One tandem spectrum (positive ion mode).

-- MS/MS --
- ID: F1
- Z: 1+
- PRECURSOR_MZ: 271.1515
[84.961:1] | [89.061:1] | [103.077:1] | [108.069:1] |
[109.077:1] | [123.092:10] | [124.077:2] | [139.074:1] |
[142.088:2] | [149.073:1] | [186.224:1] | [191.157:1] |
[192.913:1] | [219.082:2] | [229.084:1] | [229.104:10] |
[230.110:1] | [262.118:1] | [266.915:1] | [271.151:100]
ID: Tentative composition C12H24NaO5+. This ion alone may not settle the call. tR 2.9 min.

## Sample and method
Sample origin: Homo sapiens
Acquired on: Q Exactive
Study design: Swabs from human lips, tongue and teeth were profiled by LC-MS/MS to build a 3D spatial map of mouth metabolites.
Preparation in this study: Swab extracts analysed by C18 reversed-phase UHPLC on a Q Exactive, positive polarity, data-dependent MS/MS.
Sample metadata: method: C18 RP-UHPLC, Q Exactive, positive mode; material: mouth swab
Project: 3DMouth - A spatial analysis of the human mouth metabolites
